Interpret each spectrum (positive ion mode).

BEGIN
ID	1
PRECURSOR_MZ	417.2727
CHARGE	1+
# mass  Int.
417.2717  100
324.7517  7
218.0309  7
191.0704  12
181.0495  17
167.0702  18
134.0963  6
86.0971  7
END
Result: Ion formula probably C22H38N2NaO4+. Another ion of the same compound would help confirm this. (p = 0.76). RT 4.4 min.
Annotated peaks: 417.2717 C22H38N2NaO4+ precursor; 191.0704 C11H11O3+; 181.0495 C9H9O4+; 167.0702 C9H11O3+; 134.0963 C9H12N+; 86.0971 C5H12N+

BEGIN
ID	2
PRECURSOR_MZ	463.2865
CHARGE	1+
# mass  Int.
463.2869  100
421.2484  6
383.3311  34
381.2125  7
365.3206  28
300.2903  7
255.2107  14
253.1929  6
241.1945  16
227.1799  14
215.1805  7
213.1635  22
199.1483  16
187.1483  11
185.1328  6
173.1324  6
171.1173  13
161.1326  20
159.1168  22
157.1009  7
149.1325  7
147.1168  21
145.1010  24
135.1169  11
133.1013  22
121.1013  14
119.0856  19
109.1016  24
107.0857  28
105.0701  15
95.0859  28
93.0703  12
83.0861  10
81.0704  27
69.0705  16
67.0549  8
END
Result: Ion C27H43O4S+, likely [M+H-2H2O]+ of C27H46O6S; structure open. (p = 0.89). RT 5.3 min.
Annotated peaks: 463.2869 C27H43O4S+ precursor; 383.3311 C27H43O+ (SO3 lost); 365.3206 C27H41+ (H2O4S lost); 255.2107 C19H27+; 241.1945 C18H25+; 227.1799 C17H23+; 215.1805 C16H23+; 213.1635 C16H21+; 199.1483 C15H19+; 187.1483 C14H19+; 185.1328 C14H17+; 173.1324 C13H17+; 171.1173 C13H15+; 161.1326 C12H17+; 159.1168 C12H15+; 157.1009 C12H13+; 149.1325 C11H17+; 147.1168 C11H15+; 145.1010 C11H13+; 135.1169 C10H15+; 133.1013 C10H13+; 121.1013 C9H13+; 119.0856 C9H11+; 109.1016 C8H13+; 107.0857 C8H11+; 105.0701 C8H9+; 95.0859 C7H11+; 93.0703 C7H9+; 83.0861 C6H11+; 81.0704 C6H9+; 69.0705 C5H9+; 67.0549 C5H7+

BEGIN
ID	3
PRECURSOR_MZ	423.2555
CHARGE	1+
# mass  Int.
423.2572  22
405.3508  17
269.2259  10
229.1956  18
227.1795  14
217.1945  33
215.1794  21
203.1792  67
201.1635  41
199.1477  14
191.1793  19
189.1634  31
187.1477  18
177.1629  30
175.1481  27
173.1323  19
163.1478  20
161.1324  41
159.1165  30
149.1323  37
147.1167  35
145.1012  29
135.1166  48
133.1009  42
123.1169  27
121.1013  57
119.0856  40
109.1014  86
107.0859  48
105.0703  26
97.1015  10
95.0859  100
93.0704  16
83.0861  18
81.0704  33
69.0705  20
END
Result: By mass alone: 173.1323 C13H17+, 163.1478 C12H19+, 161.1324 C12H17+, 159.1165 C12H15+, 149.1323 C11H17+, 147.1167 C11H15+, 145.1012 C11H13+, 135.1166 C10H15+, 133.1009 C10H13+, 123.1169 C9H15+, 121.1013 C9H13+, 119.0856 C9H11+, 109.1014 C8H13+, 107.0859 C8H11+, 105.0703 C8H9+, 97.1015 C7H13+, 95.0859 C7H11+, 93.0704 C7H9+, 83.0861 C6H11+, 81.0704 C6H9+, 69.0705 C5H9+. Formula candidates: C24H39O4S+, score 0.31. RT 5.1 min.

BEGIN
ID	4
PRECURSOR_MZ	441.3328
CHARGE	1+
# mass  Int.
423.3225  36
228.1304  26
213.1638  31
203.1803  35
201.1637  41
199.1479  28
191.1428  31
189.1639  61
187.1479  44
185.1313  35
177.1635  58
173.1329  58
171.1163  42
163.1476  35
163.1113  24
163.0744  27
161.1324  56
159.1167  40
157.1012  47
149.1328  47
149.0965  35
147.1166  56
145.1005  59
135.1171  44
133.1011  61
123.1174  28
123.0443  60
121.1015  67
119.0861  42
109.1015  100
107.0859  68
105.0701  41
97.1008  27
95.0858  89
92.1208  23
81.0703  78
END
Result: Neutral losses: H2O to 423.3225. Formula candidates: C24H45N2O5+, score 0.84. The first would be C24H44N2O5 as [M+H]+. If C24H45N2O5+: assigned ions: 423.3225 C24H43N2O4+, 213.1638 C16H21+, 203.1803 C15H23+, 201.1637 C15H21+, 199.1479 C15H19+, 191.1428 C13H19O+, 189.1639 C14H21+, 187.1479 C14H19+, 177.1635 C13H21+, 173.1329 C13H17+, 171.1163 C13H15+, 163.1476 C12H19+, 163.1113 C11H15O+, 161.1324 C12H17+, 159.1167 C12H15+, 157.1012 C12H13+, 149.1328 C11H17+, 149.0965 C10H13O+, 147.1166 C11H15+, 145.1005 C11H13+, 135.1171 C10H15+, 133.1011 C10H13+, 123.1174 C9H15+, 123.0443 C7H7O2+, 121.1015 C9H13+, 119.0861 C9H11+, 109.1015 C8H13+, 107.0859 C8H11+, 105.0701 C8H9+, 97.1008 C7H13+, 95.0858 C7H11+, 81.0703 C6H9+. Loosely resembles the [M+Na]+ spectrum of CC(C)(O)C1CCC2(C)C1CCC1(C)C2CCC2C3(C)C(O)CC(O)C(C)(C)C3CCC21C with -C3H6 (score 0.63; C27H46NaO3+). RT 5.5 min.

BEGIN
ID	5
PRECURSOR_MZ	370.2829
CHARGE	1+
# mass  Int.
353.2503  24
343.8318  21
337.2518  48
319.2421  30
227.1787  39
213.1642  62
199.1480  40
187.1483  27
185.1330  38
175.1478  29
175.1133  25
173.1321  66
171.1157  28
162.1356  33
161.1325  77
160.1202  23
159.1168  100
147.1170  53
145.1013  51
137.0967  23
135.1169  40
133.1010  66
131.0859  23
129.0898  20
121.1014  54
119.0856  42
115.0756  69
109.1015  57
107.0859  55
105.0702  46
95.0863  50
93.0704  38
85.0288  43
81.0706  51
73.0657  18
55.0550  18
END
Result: By mass alone: 173.1321 C13H17+, 161.1325 C12H17+, 159.1168 C12H15+, 147.1170 C11H15+, 145.1013 C11H13+, 137.0967 C9H13O+, 135.1169 C10H15+, 133.1010 C10H13+, 131.0859 C10H11+, 121.1014 C9H13+, 119.0856 C9H11+, 115.0756 C6H11O2+, 109.1015 C8H13+, 107.0859 C8H11+, 105.0702 C8H9+, 95.0863 C7H11+, 93.0704 C7H9+, 85.0288 C4H5O2+, 81.0706 C6H9+, 55.0550 C4H7+. RT 5.3 min.

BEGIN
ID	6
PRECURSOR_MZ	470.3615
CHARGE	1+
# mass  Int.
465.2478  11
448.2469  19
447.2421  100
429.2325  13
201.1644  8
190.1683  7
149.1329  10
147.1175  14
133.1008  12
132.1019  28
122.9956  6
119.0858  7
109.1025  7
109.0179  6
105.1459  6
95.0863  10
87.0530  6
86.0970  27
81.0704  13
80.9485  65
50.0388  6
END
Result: Ion C30H48NO3+, likely [M+H-2H2O]+ of C30H51NO5; structure open. Some main peaks are unassigned, so the spectrum may be mixed. RT 5.4 min.

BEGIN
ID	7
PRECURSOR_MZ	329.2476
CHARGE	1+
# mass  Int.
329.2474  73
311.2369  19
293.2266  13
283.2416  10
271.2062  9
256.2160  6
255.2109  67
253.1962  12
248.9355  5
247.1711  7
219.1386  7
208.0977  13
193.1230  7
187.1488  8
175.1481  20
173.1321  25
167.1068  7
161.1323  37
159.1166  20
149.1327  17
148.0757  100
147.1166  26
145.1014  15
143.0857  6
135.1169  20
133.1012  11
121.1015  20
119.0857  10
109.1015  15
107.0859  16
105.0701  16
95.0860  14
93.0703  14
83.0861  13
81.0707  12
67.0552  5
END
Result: Composition C22H33O2+; not identified further. (p = 0.99). RT 4.5 min.
Annotated peaks: 329.2474 C22H33O2+ precursor; 311.2369 C22H31O+ (H2O lost); 293.2266 C22H29+ (2 H2O lost); 283.2416 C21H31+ (CH2O2 lost); 271.2062 C19H27O+ (C3H6O lost); 255.2109 C19H27+ (C3H6O2 lost); 253.1962 C19H25+ (C3H8O2 lost); 219.1386 C14H19O2+ (C8H14 lost); 193.1230 C12H17O2+ (C10H16 lost); 187.1488 C14H19+ (C8H14O2 lost); 175.1481 C13H19+ (C9H14O2 lost); 173.1321 C13H17+ (C9H16O2 lost); 167.1068 C10H15O2+ (C12H18 lost); 161.1323 C12H17+ (C10H16O2 lost); 159.1166 C12H15+ (C10H18O2 lost); 149.1327 C11H17+ (C11H16O2 lost); 147.1166 C11H15+ (C11H18O2 lost); 145.1014 C11H13+ (C11H20O2 lost); 143.0857 C11H11+ (C11H22O2 lost); 135.1169 C10H15+ (C12H18O2 lost); 133.1012 C10H13+ (C12H20O2 lost); 121.1015 C9H13+; 119.0857 C9H11+; 109.1015 C8H13+; 107.0859 C8H11+; 105.0701 C8H9+; 95.0860 C7H11+; 93.0703 C7H9+; 83.0861 C6H11+; 81.0707 C6H9+; 67.0552 C5H7+

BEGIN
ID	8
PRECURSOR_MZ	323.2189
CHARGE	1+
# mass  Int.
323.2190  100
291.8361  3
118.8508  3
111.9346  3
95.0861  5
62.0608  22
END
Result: Composition C17H32NaO4+; not identified further. Another ion of the same compound would help confirm this. RT 5.5 min.

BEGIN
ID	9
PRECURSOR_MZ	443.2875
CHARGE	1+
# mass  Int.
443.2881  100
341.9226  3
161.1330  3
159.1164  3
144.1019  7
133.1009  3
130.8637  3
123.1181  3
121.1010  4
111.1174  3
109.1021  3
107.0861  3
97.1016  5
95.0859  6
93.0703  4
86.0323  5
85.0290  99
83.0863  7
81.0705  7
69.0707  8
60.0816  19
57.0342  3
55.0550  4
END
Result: Ion C24H40N2NaO4+, likely [M+Na]+ of C24H40N2O4; structure open. Another ion of the same compound would help confirm this. (p = 0.71). RT 5.3 min.
Annotated peaks: 443.2881 C24H40N2NaO4+ precursor; 144.1019 C7H14NO2+; 97.1016 C7H13+; 95.0859 C7H11+; 93.0703 C7H9+; 85.0290 C4H5O2+; 83.0863 C6H11+; 81.0705 C6H9+; 69.0707 C5H9+; 60.0816 C3H10N+

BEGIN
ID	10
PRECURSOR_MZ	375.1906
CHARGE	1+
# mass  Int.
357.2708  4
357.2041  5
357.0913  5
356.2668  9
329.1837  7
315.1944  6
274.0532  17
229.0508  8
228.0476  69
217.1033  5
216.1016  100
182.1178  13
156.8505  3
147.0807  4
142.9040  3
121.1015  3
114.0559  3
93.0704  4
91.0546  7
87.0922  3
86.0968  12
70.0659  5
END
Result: Ion C20H27N2O5+, likely [M+H]+ of C20H26N2O5; structure open. (p = 0.77). RT 4.3 min.
Annotated peaks: 216.1016 C13H14NO2+ (C7H13NO3 lost); 182.1178 C10H16NO2+ (C10H11NO3 lost); 91.0546 C7H7+; 86.0968 C5H12N+; 70.0659 C4H8N+

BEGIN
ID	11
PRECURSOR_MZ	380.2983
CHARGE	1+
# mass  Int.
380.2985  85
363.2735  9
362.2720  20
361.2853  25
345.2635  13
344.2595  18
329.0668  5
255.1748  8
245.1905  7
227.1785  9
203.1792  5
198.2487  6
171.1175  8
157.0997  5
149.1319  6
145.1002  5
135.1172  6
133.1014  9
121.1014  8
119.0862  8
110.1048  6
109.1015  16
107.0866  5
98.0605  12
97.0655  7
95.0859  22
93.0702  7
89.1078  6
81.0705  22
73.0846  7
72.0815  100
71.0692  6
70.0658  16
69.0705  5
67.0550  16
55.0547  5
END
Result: Ion formula probably C22H39N2O3+. What was isolated is the M+1 isotope of that ion. (p = 0.58). RT 4.5 min.

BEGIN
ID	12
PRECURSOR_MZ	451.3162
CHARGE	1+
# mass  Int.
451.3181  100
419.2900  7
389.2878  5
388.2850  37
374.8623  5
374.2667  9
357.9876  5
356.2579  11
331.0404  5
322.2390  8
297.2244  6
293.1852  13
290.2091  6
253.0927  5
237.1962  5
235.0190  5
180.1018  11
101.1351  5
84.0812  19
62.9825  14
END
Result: Ion formula probably C25H43N2O5+. Another ion of the same compound would help confirm this. (p = 0.58). RT 5.1 min.
Annotated peaks: 451.3181 C25H43N2O5+ precursor; 419.2900 C24H39N2O4+ (CH4O lost); 388.2850 C24H38NO3+ (CH5NO2 lost); 356.2579 C23H34NO2+ (C2H9NO3 lost); 322.2390 C19H32NO3+ (C6H11NO2 lost); 293.1852 C16H25N2O3+ (C9H18O2 lost); 237.1962 C14H25N2O+; 180.1018 C10H14NO2+; 84.0812 C5H10N+

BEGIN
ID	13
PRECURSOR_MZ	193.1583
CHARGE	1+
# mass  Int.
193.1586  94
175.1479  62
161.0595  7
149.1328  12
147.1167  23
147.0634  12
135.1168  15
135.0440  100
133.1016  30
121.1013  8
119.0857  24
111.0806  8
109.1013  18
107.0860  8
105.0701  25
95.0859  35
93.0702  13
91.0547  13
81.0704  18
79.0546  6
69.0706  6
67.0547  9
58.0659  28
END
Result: Ion C13H21O+, likely [M+H]+ of C13H20O; structure open. (p = 0.80). RT 5.5 min.
Annotated peaks: 193.1586 C13H21O+ precursor; 175.1479 C13H19+ (H2O lost); 149.1328 C11H17+ (C2H4O lost); 147.1167 C11H15+ (C2H6O lost); 135.1168 C10H15+ (C3H6O lost); 133.1016 C10H13+ (C3H8O lost); 121.1013 C9H13+ (C4H8O lost); 119.0857 C9H11+ (C4H10O lost); 111.0806 C7H11O+ (C6H10 lost); 109.1013 C8H13+ (C5H8O lost); 107.0860 C8H11+ (C5H10O lost); 105.0701 C8H9+ (C5H12O lost); 95.0859 C7H11+ (C6H10O lost); 93.0702 C7H9+ (C6H12O lost); 91.0547 C7H7+ (C6H14O lost); 81.0704 C6H9+ (C7H12O lost); 79.0546 C6H7+ (C7H14O lost); 69.0706 C5H9+ (C8H12O lost); 67.0547 C5H7+ (C8H14O lost)

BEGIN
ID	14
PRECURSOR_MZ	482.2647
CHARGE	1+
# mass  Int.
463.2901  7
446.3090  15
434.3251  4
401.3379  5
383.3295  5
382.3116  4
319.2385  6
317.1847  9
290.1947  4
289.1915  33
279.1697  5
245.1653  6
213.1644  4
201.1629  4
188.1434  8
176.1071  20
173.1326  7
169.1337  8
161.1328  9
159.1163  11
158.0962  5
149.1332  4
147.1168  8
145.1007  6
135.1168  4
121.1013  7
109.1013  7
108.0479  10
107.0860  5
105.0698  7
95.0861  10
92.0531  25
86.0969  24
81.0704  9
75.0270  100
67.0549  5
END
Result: By mass alone: 173.1326 C13H17+, 161.1328 C12H17+, 158.0962 C11H12N+, 147.1168 C11H15+, 145.1007 C11H13+, 121.1013 C9H13+, 109.1013 C8H13+, 107.0860 C8H11+, 105.0698 C8H9+, 95.0861 C7H11+, 86.0969 C5H12N+, 81.0704 C6H9+. Commonly read as 86.0969 (leucine or isoleucine immonium), though other structures fit. RT 4.8 min.

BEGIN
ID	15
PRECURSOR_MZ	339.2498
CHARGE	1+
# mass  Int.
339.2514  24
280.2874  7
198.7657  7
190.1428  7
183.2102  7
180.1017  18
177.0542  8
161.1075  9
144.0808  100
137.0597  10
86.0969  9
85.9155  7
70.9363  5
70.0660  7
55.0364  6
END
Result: By mass alone: 86.0969 C5H12N+. RT 4.2 min.

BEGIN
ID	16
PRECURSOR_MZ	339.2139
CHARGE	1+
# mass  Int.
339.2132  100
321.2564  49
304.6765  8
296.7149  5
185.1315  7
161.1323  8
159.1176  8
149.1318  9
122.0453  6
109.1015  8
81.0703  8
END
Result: By mass alone: 161.1323 C12H17+, 159.1176 C12H15+, 109.1015 C8H13+, 81.0703 C6H9+. RT 5.2 min.

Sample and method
Organism: Rattus norvegicus
Acquired on: Q Exactive
Preparation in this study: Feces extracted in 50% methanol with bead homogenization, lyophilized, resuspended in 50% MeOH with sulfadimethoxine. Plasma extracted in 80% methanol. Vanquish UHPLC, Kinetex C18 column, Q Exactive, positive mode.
This injection: extract: methanol-water methanol-water (1:1); strain: Sprague Dawley; latitude and longitude as deposited: 42.06 N, 87.67 W; method: C18 reverse phase, positive mode, Q Exactive; time: time point 1; treatment: prebiotic diet (GOS and polydextrose); material: feces
Project: ONR Primary - Stool and Plasma
Tags: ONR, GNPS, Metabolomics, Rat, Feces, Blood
